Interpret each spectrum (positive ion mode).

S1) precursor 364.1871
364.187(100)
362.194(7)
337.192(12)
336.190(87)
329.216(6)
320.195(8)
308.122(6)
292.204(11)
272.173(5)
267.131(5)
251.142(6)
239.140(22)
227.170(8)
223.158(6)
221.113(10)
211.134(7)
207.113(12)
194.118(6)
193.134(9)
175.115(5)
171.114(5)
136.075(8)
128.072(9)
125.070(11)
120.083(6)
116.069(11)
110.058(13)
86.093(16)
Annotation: Composition C18H26N3O5+; not identified further. This scan alone may not settle the call. Eluted at 213 s.
Fragment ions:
- 364.187: C18H26N3O5+ (precursor)
- 336.190: C17H26N3O4+
- 320.195: C17H26N3O3+
- 239.140: C15H17N3+•
- 221.113: C8H17N2O5+
- 207.113: C11H15N2O2+
- 194.118: C11H16NO2+
- 193.134: C11H17N2O+
- 136.075: C8H10NO+
- 125.070: C6H9N2O+

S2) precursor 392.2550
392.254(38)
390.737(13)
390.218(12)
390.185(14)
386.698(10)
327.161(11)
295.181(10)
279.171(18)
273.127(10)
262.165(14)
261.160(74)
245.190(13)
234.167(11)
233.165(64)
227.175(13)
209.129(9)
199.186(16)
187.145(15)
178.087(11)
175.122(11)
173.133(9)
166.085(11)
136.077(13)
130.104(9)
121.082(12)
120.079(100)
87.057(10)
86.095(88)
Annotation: Best ion formula, uncertain: C21H34N3O4+. This scan alone may not settle the call. Eluted at 213 s.

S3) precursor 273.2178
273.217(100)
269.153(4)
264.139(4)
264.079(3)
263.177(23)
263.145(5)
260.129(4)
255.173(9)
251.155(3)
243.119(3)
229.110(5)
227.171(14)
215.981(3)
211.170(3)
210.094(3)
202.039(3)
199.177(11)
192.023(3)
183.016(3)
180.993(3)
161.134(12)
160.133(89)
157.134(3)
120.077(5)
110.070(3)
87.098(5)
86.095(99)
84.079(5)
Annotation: Best ion formula, uncertain: C14H29N2O3+. This scan alone may not settle the call. Eluted at 214 s.

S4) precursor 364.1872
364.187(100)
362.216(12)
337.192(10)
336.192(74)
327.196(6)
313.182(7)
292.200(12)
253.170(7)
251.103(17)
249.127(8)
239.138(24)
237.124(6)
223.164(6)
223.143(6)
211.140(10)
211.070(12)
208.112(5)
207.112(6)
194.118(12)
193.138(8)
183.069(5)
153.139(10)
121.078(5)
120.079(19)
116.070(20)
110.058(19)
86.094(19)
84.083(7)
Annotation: Composition C18H26N3O5+; not identified further. This scan alone may not settle the call. Eluted at 214 s.
Fragment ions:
- 364.187: C18H26N3O5+ (precursor)
- 336.192: C17H26N3O4+
- 292.200: C16H26N3O2+
- 253.170: C17H21N2+
- 251.103: C12H15N2O4+
- 239.138: C12H19N2O3+
- 237.124: C12H17N2O3+
- 223.143: C12H19N2O2+
- 211.070: C9H11N2O4+
- 208.112: C15H14N+
- 207.112: C11H15N2O2+
- 194.118: C11H16NO2+
- 153.139: C9H17N2+
- 116.070: C5H10NO2+

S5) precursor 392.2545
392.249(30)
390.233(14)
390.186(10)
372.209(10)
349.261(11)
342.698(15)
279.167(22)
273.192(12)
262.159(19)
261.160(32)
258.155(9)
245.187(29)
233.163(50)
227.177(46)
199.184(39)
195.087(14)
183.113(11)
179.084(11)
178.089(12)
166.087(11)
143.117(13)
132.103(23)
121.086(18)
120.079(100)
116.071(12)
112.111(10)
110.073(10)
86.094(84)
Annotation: Ion C21H34N3O4+, likely [M+H]+ of C21H33N3O4; structure open. Eluted at 214 s.
Fragment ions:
- 392.249: C21H34N3O4+ (precursor)
- 262.159: C19H20N+
- 261.160: C15H21N2O2+
- 245.187: C12H25N2O3+
- 233.163: C14H21N2O+
- 183.113: C9H15N2O2+
- 179.084: C14H11+
- 166.087: C9H12NO2+
- 143.117: C7H15N2O+
- 121.086: C5H13O3+
- 116.071: C5H10NO2+
Candidates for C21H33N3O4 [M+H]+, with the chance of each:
- Ile-Phe-Leu, CCC(C)C(N)C(=O)NC(Cc1ccccc1)C(=O)NC(CC(C)C)C(=O)O (5%)
- Leu-Phe-Ile, CCC(C)C(NC(=O)C(Cc1ccccc1)NC(=O)C(N)CC(C)C)C(=O)O (4%)
- Leu-Phe-Leu, CC(C)CC(N)C(=O)NC(Cc1ccccc1)C(=O)NC(CC(C)C)C(=O)O (4%)
- Leu-Leu-Phe, CC(C)CC(N)C(=O)NC(CC(C)C)C(=O)NC(Cc1ccccc1)C(=O)O (4%)
- CCCCC(N)C(=O)NC(CCCC)C(=O)NC(Cc1ccccc1)C(=O)O (4%)
- not listed (79%)

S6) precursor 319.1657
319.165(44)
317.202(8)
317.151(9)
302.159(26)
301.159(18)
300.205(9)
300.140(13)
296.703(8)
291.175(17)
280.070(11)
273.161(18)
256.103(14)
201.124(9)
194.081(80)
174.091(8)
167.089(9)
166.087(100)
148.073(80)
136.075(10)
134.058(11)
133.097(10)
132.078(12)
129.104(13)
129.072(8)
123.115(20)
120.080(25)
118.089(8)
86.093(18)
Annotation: Best ion formula, uncertain: C17H23N2O4+. Eluted at 216 s.

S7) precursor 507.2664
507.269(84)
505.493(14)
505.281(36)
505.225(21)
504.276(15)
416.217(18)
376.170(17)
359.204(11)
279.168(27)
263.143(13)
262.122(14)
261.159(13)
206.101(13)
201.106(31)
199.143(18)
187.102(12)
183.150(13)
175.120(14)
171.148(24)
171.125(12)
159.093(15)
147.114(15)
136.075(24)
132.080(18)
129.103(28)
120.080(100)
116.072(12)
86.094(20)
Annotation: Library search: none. No formula scored well. Fragments with one fitting formula: 132.080 C9H10N+, 129.103 C6H13N2O+. Eluted at 216 s.

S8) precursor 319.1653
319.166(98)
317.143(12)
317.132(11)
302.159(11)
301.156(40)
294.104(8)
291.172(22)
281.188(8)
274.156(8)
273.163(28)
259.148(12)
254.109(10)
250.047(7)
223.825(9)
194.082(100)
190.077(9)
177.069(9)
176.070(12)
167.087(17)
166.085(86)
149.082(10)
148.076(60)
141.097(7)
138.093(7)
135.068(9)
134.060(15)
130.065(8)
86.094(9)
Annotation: Best ion formula, uncertain: C17H23N2O4+. This scan alone may not settle the call. Eluted at 218 s.

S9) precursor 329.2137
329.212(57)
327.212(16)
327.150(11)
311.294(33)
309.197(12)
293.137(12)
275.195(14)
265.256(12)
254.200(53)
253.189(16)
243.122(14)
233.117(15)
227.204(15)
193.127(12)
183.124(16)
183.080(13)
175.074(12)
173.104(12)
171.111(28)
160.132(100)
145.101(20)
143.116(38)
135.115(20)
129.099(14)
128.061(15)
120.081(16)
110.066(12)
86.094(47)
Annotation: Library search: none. No formula scored well. Fragments with one fitting formula: 120.081 C8H10N+. Eluted at 222 s.

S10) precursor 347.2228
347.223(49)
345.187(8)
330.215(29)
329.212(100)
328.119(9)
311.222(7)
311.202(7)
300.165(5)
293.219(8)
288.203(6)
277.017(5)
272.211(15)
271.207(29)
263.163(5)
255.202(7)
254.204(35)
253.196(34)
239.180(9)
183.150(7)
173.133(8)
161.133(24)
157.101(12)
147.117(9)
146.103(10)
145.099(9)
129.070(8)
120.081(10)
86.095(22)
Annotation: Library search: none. No formula scored well. Losses from the precursor: H2O to 329.212. Fragments with one fitting formula: 173.133 C13H17+, 157.101 C12H13+, 147.117 C11H15+, 129.070 C10H9+. Eluted at 222 s.

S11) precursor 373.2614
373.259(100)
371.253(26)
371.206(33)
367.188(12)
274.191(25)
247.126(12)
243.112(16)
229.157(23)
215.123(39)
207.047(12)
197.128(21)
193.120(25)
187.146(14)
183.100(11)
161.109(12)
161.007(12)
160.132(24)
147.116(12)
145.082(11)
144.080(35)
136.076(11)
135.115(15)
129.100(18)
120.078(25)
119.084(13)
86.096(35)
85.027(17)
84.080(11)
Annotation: Best ion formula, uncertain: C21H33N4O2+. This scan alone may not settle the call. Eluted at 223 s.

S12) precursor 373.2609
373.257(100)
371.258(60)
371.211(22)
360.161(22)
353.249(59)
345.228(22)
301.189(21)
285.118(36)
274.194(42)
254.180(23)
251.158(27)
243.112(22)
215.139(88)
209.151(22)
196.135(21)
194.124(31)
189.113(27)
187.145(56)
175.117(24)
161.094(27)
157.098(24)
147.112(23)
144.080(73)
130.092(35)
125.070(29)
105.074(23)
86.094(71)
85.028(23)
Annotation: Composition C21H33N4O2+; not identified further. This scan alone may not settle the call. Eluted at 224 s.

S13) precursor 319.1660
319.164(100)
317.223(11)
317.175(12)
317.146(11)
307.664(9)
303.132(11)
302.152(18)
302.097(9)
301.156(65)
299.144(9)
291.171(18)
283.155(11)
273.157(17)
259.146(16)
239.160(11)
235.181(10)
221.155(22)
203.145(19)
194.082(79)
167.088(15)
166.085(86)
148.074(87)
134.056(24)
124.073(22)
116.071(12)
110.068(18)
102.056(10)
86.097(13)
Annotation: Ion C17H23N2O4+, likely [M+H]+ of C17H22N2O4; structure open. Eluted at 225 s.

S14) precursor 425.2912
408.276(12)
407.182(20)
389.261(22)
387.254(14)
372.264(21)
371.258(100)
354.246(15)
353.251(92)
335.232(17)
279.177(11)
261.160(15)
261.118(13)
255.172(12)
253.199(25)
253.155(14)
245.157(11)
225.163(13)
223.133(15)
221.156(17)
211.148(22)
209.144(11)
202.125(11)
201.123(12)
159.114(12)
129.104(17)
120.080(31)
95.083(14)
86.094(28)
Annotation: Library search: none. No formula scored well. Losses from the precursor: 3 H2O to 371.258. Fragments with one fitting formula: 120.080 C8H10N+. Eluted at 225 s.

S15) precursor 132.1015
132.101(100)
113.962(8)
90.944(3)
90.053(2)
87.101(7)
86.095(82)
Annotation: Composition C6H14NO2+; not identified further. Eluted at 234 s.

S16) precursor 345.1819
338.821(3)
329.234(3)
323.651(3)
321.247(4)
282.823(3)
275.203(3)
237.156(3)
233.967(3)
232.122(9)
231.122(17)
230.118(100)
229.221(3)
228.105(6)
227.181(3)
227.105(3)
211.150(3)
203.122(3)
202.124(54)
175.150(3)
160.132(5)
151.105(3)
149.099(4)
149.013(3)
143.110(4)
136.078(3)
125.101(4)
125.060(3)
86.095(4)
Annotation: Ion C19H25N2O4+, likely [M+H]+ of C19H24N2O4; structure open. This scan alone may not settle the call. Eluted at 235 s.
Fragment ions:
- 230.118: C14H16NO2+
- 160.132: C8H18NO2+

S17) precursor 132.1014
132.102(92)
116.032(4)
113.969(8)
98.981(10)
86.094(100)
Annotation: Composition C6H14NO2+; not identified further. This scan alone may not settle the call. Eluted at 236 s.

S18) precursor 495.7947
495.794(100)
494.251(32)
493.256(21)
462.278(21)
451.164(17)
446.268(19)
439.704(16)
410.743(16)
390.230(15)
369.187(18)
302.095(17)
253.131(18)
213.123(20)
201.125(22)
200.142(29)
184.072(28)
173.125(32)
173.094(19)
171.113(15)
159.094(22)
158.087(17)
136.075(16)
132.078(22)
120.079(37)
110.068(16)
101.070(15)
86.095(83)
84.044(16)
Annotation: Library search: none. No formula scored well. Fragments with one fitting formula: 101.070 C4H9N2O+, 84.044 C4H6NO+. Eluted at 237 s.

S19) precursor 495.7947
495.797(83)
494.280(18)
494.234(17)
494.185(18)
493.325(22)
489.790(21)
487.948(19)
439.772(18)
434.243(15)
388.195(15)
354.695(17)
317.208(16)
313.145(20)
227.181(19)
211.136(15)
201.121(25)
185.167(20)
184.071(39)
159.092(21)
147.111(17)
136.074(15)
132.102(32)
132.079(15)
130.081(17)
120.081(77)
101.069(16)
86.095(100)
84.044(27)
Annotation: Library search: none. No formula scored well. Fragments with one fitting formula: 159.092 C10H11N2+, 132.102 C6H14NO2+, 120.081 C8H10N+, 84.044 C4H6NO+. Eluted at 238 s.

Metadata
Species: Mus musculus
Acquired on: maXis
Preparation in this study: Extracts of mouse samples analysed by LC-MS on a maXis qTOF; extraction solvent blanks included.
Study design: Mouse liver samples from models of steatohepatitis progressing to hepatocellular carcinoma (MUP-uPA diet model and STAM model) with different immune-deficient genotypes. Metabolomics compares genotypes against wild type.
Run details: model: MUP-uPA; genotype: Iga knockout
Study: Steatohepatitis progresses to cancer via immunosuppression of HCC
